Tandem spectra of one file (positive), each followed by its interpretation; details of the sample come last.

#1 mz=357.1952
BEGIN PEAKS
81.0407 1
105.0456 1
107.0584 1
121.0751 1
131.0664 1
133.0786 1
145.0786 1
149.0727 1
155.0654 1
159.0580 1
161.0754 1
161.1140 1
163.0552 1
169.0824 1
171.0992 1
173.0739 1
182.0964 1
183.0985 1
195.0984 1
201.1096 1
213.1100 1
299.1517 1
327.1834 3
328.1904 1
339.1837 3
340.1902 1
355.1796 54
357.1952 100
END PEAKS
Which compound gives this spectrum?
Formula candidates: C15H33O7S+ (score 0.08, explains 47%). Observed at 3.3 min.

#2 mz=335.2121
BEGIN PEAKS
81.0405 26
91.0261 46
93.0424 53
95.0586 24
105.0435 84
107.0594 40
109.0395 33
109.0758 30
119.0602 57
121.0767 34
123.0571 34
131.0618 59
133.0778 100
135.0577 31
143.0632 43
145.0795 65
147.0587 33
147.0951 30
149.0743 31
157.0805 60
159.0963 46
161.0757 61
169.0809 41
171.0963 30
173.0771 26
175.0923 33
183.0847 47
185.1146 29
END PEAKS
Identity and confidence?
Fragments with one fitting formula: 119.0602 C7H7N2+, 109.0758 C6H9N2+, 109.0395 C5H5N2O+. Observed at 3.3 min.

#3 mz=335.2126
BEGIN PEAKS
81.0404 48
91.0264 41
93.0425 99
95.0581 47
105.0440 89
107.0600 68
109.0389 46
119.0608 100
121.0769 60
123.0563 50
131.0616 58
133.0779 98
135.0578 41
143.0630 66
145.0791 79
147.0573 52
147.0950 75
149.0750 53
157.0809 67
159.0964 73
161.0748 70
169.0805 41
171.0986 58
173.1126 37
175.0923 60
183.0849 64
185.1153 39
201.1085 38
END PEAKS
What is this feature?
Fragments with one fitting formula: 119.0608 C7H7N2+, 107.0600 C6H7N2+. Observed at 3.4 min.

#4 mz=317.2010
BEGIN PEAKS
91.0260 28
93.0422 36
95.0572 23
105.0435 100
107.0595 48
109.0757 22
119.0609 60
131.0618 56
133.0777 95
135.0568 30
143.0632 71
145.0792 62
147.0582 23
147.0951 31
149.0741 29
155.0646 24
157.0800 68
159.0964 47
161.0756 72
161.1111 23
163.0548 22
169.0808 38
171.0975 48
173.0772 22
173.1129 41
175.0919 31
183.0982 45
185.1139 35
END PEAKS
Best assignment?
Fragments with one fitting formula: 163.0548 C13H7+, 119.0609 C7H7N2+, 109.0757 C6H9N2+. Observed at 3.4 min.

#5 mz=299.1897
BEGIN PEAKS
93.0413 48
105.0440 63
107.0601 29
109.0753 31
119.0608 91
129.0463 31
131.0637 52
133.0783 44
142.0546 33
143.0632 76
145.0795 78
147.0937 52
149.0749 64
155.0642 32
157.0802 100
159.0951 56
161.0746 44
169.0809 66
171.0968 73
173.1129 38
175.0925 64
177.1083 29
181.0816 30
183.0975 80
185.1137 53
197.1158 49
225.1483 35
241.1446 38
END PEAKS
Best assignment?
Fragments with one fitting formula: 107.0601 C6H7N2+. Observed at 3.4 min.

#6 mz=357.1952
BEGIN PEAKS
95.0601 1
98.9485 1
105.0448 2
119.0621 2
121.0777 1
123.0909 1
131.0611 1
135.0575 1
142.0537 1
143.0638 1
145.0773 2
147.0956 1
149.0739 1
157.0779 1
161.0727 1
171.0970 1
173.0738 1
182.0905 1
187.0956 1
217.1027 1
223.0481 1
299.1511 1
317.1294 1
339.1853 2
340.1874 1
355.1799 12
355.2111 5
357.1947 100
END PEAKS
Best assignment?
Fragments with one fitting formula: 105.0448 C6H5N2+, 95.0601 C5H7N2+. Observed at 3.4 min.

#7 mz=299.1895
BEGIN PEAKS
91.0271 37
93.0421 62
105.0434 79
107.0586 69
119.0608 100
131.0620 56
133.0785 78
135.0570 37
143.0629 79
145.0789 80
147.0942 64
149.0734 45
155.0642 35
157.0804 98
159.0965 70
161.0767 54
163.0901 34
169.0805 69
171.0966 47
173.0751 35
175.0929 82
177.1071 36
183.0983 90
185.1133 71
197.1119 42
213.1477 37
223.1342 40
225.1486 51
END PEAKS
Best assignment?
Unknown. Observed at 3.4 min.

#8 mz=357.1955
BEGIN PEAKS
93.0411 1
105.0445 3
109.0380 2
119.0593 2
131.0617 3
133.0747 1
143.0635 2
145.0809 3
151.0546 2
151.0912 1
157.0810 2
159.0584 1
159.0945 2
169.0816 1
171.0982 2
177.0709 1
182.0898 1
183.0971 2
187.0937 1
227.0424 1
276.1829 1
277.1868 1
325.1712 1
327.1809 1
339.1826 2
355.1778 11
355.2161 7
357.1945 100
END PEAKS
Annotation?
Fragments with one fitting formula: 151.0546 C12H7+, 105.0445 C6H5N2+. Observed at 3.4 min.

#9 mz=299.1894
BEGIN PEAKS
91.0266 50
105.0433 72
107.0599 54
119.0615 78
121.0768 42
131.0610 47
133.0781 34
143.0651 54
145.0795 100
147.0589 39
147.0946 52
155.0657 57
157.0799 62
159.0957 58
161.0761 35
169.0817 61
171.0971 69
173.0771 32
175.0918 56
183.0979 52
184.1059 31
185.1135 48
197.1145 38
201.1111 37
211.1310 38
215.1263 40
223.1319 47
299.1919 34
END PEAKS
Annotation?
Fragments with one fitting formula: 107.0599 C6H7N2+. Observed at 3.5 min.

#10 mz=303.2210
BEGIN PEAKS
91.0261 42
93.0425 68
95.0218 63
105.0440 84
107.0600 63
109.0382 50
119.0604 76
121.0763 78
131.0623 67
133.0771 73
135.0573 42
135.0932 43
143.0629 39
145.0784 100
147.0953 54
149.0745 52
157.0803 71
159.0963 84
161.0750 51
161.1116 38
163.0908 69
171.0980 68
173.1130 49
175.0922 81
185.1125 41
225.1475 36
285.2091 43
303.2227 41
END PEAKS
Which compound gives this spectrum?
Neutral losses: H2O to 285.2091. Observed at 3.5 min.

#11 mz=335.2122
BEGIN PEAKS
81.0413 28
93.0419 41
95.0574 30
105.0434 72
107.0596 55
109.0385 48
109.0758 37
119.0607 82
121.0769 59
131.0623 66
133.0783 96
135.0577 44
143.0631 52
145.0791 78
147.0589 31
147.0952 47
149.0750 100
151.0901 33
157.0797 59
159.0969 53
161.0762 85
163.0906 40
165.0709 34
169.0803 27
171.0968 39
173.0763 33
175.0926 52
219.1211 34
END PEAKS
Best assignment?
Fragments with one fitting formula: 119.0607 C7H7N2+, 109.0758 C6H9N2+. Observed at 3.6 min.

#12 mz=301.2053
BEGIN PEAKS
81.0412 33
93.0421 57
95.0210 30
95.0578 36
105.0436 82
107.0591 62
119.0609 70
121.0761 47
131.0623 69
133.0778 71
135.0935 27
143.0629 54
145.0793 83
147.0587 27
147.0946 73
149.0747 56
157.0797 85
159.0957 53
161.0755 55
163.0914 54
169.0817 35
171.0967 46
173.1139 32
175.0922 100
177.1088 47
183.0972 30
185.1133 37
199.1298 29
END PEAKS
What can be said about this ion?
Unassigned. Observed at 3.6 min.

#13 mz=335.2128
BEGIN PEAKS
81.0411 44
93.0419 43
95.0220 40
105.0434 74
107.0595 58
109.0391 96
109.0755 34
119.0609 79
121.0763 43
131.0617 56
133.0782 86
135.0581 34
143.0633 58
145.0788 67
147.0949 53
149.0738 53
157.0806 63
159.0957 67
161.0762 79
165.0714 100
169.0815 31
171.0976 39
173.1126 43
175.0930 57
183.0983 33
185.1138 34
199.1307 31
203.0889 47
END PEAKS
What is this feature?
Fragments with one fitting formula: 119.0609 C7H7N2+, 109.0755 C6H9N2+, 109.0391 C5H5N2O+. Observed at 3.6 min.

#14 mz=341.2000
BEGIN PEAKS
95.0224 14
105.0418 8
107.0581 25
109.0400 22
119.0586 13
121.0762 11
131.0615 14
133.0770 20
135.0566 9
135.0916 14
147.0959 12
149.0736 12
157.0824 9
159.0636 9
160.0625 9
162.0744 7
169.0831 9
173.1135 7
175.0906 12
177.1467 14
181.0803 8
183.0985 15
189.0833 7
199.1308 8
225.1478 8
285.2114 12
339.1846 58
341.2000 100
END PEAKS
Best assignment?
Fragments with one fitting formula: 135.0916 C8H11N2+, 109.0400 C5H5N2O+. Observed at 3.6 min.

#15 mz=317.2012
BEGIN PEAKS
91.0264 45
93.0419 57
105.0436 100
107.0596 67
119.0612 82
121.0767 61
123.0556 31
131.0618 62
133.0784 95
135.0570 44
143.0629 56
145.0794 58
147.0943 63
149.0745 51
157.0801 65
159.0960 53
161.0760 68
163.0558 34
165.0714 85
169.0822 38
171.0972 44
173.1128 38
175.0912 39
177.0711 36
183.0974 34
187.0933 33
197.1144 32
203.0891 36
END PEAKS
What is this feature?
Not annotated. Observed at 3.6 min.

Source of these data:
Source: Sarcophyton trocheliophorum
Acquired on: maXis
Extract: dichloromethane-methanol (1:1)
Material: soft coral crude extract
Latitude and longitude as deposited: 7.26 N, 134.52 E
Setting: Short Drop-Off, outer slope
Method: C18 reverse phase, ESI positive, maXis
Dataset: Sarcophyton coral samples from Palau
